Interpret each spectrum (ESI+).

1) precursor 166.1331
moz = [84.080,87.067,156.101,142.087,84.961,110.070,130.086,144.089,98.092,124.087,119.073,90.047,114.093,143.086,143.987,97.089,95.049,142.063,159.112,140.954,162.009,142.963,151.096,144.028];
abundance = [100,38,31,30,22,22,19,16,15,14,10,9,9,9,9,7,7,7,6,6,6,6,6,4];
Precursor loses C4H8 to 110.070. Tentative composition C9H16N3+. Some main peaks are unassigned, so the spectrum may be mixed. Elutes at 2.5 min.

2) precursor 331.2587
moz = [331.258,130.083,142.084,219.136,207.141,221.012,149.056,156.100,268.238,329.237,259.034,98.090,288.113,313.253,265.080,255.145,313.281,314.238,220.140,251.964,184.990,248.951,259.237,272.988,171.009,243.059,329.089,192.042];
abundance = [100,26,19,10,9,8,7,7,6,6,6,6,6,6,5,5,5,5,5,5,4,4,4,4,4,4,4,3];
Tentative composition C17H35N2O4+. This scan alone may not settle the call. Elutes at 2.5 min.

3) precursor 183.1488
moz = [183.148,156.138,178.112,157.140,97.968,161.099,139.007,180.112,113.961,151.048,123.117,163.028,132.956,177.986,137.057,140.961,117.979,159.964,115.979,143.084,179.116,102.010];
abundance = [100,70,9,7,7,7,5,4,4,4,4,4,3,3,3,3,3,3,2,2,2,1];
Precursor loses HCN to 156.138. C10H19N2O+; most likely C10H18N2O as [M+H]+. No structure assigned. This scan alone may not settle the call. Elutes at 2.5 min.

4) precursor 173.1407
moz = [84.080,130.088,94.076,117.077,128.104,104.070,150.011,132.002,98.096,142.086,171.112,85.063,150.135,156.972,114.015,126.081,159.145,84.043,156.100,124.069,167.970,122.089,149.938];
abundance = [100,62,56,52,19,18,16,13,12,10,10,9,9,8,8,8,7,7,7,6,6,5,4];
Precursor loses C4H8 to 117.077. Fragments with one fitting formula: 104.070 C4H10NO2+, 98.096 C6H12N+, 84.080 C5H10N+. Often a marker: 84.080 (lysine or pipecolate immonium); isomers are possible. No confident formula. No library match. Elutes at 2.5 min.

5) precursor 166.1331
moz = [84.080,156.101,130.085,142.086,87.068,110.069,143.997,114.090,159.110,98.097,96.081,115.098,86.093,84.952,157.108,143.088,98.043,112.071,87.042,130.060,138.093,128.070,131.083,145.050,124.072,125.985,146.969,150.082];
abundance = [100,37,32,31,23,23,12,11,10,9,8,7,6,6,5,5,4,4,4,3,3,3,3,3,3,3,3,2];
Precursor loses C4H8 to 110.069. Tentative composition C9H16N3+. Some main peaks are unassigned, so the spectrum may be mixed. Elutes at 2.5 min.

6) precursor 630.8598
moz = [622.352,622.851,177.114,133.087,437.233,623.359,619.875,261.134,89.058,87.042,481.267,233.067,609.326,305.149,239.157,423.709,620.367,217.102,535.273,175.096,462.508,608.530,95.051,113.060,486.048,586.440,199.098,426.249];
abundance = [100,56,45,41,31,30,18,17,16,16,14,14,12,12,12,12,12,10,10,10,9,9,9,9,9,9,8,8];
Fragments with one fitting formula: 113.060 C6H9O2+, 89.058 C4H9O2+. Often a marker: 89.058 (polyethylene glycol unit); isomers are possible. No confident formula. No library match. Elutes at 2.4 min.

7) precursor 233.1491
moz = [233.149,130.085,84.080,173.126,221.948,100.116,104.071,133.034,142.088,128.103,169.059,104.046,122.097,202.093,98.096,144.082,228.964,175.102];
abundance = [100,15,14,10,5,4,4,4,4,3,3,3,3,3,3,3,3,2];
C10H21N2O4+; most likely C10H20N2O4 as [M+H]+. No structure assigned. Likely class: Carboxylic acids and derivatives. Elutes at 2.5 min.
Possible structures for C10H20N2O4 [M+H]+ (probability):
  Ethylenediamine-N,N'-di-a-butyric acid, CCC(NCCNC(CC)C(=O)O)C(=O)O (0.13)
  other (0.87)

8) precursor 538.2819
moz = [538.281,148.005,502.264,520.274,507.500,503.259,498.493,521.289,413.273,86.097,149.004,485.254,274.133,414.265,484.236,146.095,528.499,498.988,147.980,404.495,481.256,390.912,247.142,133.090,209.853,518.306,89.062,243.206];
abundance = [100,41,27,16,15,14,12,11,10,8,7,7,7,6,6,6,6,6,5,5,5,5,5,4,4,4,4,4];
Tentatively Taurocholic acid, CC(CCC(=O)NCCS(=O)(=O)O)C1CCC2C3C(O)CC4CC(O)CCC4(C)C3CC(O)C12C or a related isomer (C26H45NO7S, [M+Na]+). Elutes at 2.5 min.

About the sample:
Source: Mus musculus
MS platform: maXis
Dataset: CalTech murine model autism study
Keywords: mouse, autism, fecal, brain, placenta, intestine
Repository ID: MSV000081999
